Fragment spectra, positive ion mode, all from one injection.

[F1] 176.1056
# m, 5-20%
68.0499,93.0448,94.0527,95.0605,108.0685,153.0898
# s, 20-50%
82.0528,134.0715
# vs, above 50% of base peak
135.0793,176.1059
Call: Tentative composition C11H14NO+. This spectrum alone may not be enough to confirm it. It comes off at 418 s.

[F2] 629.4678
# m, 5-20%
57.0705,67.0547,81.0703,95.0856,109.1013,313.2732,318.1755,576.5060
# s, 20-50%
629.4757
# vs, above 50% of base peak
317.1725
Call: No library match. Formula: undetermined. By mass alone: 109.1013 C8H13+, 95.0856 C7H11+, 81.0703 C6H9+, 67.0547 C5H7+, 57.0705 C4H9+. It comes off at 418 s.

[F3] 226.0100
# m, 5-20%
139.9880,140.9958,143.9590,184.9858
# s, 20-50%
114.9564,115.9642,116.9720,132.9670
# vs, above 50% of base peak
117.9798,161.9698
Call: Likely inorganic or metal-containing ion. (p = 0.80). It comes off at 419 s.

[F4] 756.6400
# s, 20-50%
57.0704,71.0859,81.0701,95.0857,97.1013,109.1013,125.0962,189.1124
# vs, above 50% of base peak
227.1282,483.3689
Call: Tentative composition C44H86NO8+. It comes off at 419 s.
Peaks: 57.0704: C4H9+; 71.0859: C5H11+; 81.0701: C6H9+; 95.0857: C7H11+; 97.1013: C7H13+; 109.1013: C8H13+; 189.1124: C9H17O4+; 227.1282: C12H19O4+; 483.3689: C28H51O6+

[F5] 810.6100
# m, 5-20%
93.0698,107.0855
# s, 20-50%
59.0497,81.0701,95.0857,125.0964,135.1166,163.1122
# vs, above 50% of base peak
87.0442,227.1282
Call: Ion C46H84NO10+, likely [M+NH4]+ of C46H80O10; structure open. (p = 0.72). It comes off at 419 s.
Peaks: 59.0497: C3H7O+; 81.0701: C6H9+; 87.0442: C4H7O2+; 93.0698: C7H9+; 95.0857: C7H11+; 107.0855: C8H11+; 135.1166: C10H15+; 163.1122: C11H15O+; 227.1282: C12H19O4+

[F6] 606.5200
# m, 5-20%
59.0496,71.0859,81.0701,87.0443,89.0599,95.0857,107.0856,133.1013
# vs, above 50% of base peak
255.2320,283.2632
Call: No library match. Candidate ion formulas, none certain: C36H68N3O4+ 0.09. By mass alone: 107.0856 C8H11+, 95.0857 C7H11+, 89.0599 C4H9O2+, 87.0443 C4H7O2+, 81.0701 C6H9+, 71.0859 C5H11+, 59.0496 C3H7O+. It comes off at 420 s.

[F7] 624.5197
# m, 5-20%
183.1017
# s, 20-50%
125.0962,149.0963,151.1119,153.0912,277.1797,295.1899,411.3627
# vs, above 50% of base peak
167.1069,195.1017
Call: Tentative composition C37H70NO6+. (p = 0.52). It comes off at 420 s.
Peaks: 151.1119: C10H15O+; 153.0912: C9H13O2+; 167.1069: C10H15O2+; 183.1017: C10H15O3+; 195.1017: C11H15O3+; 277.1797: C17H25O3+; 295.1899: C17H27O4+

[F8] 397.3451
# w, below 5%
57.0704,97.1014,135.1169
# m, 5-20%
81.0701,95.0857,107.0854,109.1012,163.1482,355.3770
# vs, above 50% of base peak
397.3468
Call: Ion C28H45O+, likely [M+H]+ of C28H44O; structure open. Class: Steroids and steroid derivatives. (p = 0.75). It comes off at 420 s.
Possible structures for C28H44O [M+H]+ (probability): campesta-3,5-dien-7-one, CC(C)C(C)CCC(C)C1CCC2C3C(=O)C=C4C=CCCC4(C)C3CCC12C 10%; something else 90%
Peaks: 57.0704: C4H9+; 81.0701: C6H9+; 95.0857: C7H11+; 97.1014: C7H13+; 107.0854: C8H11+; 109.1012: C8H13+; 135.1169: C10H15+; 163.1482: C12H19+; 397.3468: precursor

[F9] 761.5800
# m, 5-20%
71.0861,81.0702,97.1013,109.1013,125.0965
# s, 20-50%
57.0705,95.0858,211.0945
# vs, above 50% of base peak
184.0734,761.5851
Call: The ion is C41H82N2O8P+. This scan alone may not settle the call. (p = 0.91). It comes off at 420 s.
Peaks: 57.0705: C4H9+; 71.0861: C5H11+; 81.0702: C6H9+; 95.0858: C7H11+; 97.1013: C7H13+; 109.1013: C8H13+; 184.0734: C5H15NO4P+; 761.5851: precursor

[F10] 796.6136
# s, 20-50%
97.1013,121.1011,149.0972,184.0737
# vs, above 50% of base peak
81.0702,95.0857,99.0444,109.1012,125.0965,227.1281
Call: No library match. Formula: undetermined. By mass alone: 109.1012 C8H13+, 97.1013 C7H13+, 95.0857 C7H11+, 81.0702 C6H9+. It comes off at 420 s.

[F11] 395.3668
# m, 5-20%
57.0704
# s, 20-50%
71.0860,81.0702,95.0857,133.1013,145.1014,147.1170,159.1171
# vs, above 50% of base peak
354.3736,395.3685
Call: Ion C29H47+, likely [M+H-2H2O]+ of C29H50O2; structure open. (p = 0.84). It comes off at 421 s.
Peaks: 57.0704: C4H9+; 71.0860: C5H11+; 81.0702: C6H9+; 95.0857: C7H11+; 145.1014: C11H13+; 147.1170: C11H15+; 159.1171: C12H15+; 395.3685: precursor

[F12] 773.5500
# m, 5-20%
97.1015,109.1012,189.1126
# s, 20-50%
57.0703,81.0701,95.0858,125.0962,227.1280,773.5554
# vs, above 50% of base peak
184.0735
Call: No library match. Formula: undetermined. By mass alone: 109.1012 C8H13+, 97.1015 C7H13+, 95.0858 C7H11+, 81.0701 C6H9+, 57.0703 C4H9+. It comes off at 421 s.

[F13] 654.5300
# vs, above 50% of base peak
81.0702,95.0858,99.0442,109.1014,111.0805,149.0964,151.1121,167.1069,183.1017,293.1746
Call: Ion C38H72NO7+, likely [M+NH4]+ of C38H68O7; structure open. (p = 0.80). It comes off at 422 s.
Peaks: 81.0702: C6H9+; 95.0858: C7H11+; 99.0442: C5H7O2+; 109.1014: C8H13+; 111.0805: C7H11O+; 151.1121: C10H15O+; 167.1069: C10H15O2+; 183.1017: C10H15O3+; 293.1746: C17H25O4+

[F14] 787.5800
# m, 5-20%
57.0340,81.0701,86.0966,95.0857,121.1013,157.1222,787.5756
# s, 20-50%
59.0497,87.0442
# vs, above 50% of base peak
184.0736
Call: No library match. Formula: undetermined. By mass alone: 95.0857 C7H11+, 87.0442 C4H7O2+, 86.0966 C5H12N+, 81.0701 C6H9+, 59.0497 C3H7O+, 57.0340 C3H5O+. It comes off at 423 s.

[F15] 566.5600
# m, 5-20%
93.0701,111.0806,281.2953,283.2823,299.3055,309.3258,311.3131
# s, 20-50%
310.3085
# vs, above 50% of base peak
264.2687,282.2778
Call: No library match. Formula: undetermined. By mass alone: 93.0701 C7H9+. It comes off at 423 s.

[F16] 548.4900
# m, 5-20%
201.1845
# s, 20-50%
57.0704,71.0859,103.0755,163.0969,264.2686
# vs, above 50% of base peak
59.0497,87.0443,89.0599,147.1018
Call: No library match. Candidate ion formulas, none certain: C31H66NO6+ 0.29. By mass alone: 89.0599 C4H9O2+, 87.0443 C4H7O2+, 71.0859 C5H11+, 59.0497 C3H7O+, 57.0704 C4H9+. It comes off at 423 s.

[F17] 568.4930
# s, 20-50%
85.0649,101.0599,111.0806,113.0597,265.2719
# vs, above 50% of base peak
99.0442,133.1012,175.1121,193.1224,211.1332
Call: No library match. Candidate ion formulas, none certain: C34H66NO5+ 0.76. If right, neutral C34H62O5, [M+NH4]+. If C34H66NO5+: assigned ions: 211.1332 C12H19O3+, 193.1224 C12H17O2+, 175.1121 C12H15O+, 113.0597 C6H9O2+, 111.0806 C7H11O+, 101.0599 C5H9O2+, 99.0442 C5H7O2+, 85.0649 C5H9O+. It comes off at 423 s.

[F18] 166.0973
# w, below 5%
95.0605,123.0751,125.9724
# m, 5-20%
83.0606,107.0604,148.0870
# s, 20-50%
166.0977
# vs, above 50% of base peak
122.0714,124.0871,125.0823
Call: Ion C8H12N3O+, likely [M+H]+ of C8H11N3O; structure open. (p = 0.88). It comes off at 424 s.
Possible structures for C8H11N3O [M+H]+ (probability): N-[(2-methylpyrimidin-4-yl)methyl]acetamide, CC(=O)NCc1ccnc(C)n1 5%; CC(=O)Cc1cnc(C)nc1N (in silico) 5%; Cc1ncc(CCC=O)c(N)n1 (in silico) 3%; something else 87%
Peaks: 83.0606: C4H7N2+ (loss of C4H5NO); 107.0604: C6H7N2+ (loss of C2H5NO); 122.0714: C6H8N3+ (loss of C2H4O); 124.0871: C6H10N3+ (loss of C2H2O); 148.0870: C8H10N3+ (loss of H2O); 166.0977: precursor

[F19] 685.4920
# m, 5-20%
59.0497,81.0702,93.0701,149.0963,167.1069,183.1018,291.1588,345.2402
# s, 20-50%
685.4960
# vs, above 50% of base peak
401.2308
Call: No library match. Candidate ion formulas, none certain: C37H70N2O7P+ 0.11. By mass alone: 93.0701 C7H9+, 81.0702 C6H9+, 59.0497 C3H7O+. It comes off at 424 s.

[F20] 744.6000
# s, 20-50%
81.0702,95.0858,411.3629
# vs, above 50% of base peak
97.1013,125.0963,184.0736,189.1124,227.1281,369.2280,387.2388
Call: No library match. Candidate ion formulas, none certain: C41H83N3O6P+ 0.10. By mass alone: 97.1013 C7H13+, 95.0858 C7H11+, 81.0702 C6H9+. It comes off at 424 s.

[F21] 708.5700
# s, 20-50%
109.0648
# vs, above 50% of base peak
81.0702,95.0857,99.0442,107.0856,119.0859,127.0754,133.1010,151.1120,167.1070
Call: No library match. Candidate ion formulas, none certain: C42H79NO5P+ 0.18. By mass alone: 119.0859 C9H11+, 107.0856 C8H11+, 95.0857 C7H11+, 81.0702 C6H9+. It comes off at 425 s.

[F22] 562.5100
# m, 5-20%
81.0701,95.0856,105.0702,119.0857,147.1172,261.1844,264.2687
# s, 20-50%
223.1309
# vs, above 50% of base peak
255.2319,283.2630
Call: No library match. Formula: undetermined. By mass alone: 147.1172 C11H15+, 119.0857 C9H11+, 105.0702 C8H9+, 95.0856 C7H11+, 81.0701 C6H9+. It comes off at 426 s.

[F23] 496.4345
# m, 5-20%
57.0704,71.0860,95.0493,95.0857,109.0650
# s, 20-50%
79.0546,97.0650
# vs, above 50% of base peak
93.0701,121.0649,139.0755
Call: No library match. Candidate ion formulas, none certain: C30H58NO4+ 0.81. If C30H58NO4+: assigned ions: 139.0755 C8H11O2+, 121.0649 C8H9O+, 109.0650 C7H9O+, 97.0650 C6H9O+, 95.0857 C7H11+, 95.0493 C6H7O+, 93.0701 C7H9+, 79.0546 C6H7+, 71.0860 C5H11+, 57.0704 C4H9+. It comes off at 426 s.

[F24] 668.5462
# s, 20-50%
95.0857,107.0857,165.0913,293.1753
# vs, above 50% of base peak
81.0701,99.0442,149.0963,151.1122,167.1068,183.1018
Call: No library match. Candidate ion formulas, none certain: C39H74NO7+ 0.59. If C39H74NO7+: peaks explained: 293.1753 C17H25O4+, 183.1018 C10H15O3+, 167.1068 C10H15O2+, 165.0913 C10H13O2+, 151.1122 C10H15O+, 107.0857 C8H11+, 99.0442 C5H7O2+, 95.0857 C7H11+, 81.0701 C6H9+. It comes off at 426 s.

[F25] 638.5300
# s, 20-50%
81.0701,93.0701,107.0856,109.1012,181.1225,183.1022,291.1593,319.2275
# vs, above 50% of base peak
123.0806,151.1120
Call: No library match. Formula: undetermined. By mass alone: 109.1012 C8H13+, 107.0856 C8H11+, 93.0701 C7H9+, 81.0701 C6H9+. It comes off at 427 s.

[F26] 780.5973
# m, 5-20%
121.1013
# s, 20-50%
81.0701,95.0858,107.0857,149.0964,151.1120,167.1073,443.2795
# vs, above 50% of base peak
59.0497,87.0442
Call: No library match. Formula: undetermined. By mass alone: 107.0857 C8H11+, 95.0858 C7H11+, 87.0442 C4H7O2+, 81.0701 C6H9+, 59.0497 C3H7O+. It comes off at 427 s.

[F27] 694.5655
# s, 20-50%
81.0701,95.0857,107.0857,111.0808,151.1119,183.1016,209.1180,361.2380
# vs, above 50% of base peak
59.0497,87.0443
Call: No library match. Candidate ion formulas, none certain: C41H76NO7+ 0.21. By mass alone: 107.0857 C8H11+, 95.0857 C7H11+, 87.0443 C4H7O2+, 81.0701 C6H9+, 59.0497 C3H7O+. It comes off at 427 s.

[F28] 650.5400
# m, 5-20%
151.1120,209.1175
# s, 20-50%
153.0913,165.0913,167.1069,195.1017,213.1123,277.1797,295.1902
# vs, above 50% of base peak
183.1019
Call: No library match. Formula: undetermined. It comes off at 427 s.

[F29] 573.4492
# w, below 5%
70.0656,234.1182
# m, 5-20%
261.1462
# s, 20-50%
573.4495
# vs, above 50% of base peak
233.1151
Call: Tentative composition C34H62NaO5+. Another ion of the same compound would help confirm this. (p = 0.77). It comes off at 428 s.
Peaks: 233.1151: C12H18NaO3+; 261.1462: C14H22NaO3+; 573.4495: precursor

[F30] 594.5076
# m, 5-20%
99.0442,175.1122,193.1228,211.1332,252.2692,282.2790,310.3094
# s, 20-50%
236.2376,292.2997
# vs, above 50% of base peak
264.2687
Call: Tentative composition C36H68NO5+. This scan alone may not settle the call. (p = 0.60). It comes off at 429 s.
Peaks: 99.0442: C5H7O2+; 175.1122: C12H15O+; 193.1228: C12H17O2+; 211.1332: C12H19O3+; 236.2376: C16H30N+; 252.2692: C17H34N+; 264.2687: C18H34N+; 282.2790: C18H36NO+; 292.2997: C20H38N+; 310.3094: C20H40NO+

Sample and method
Organism: Homo sapiens
Instrument: Q Exactive
Sample: clinical group: healthy; method: C18 positive ESI, Q Exactive; material: nasal cavity; extract: ethanol-water (9:1)
Data set: Amerindians UrbanizationGradient
MassIVE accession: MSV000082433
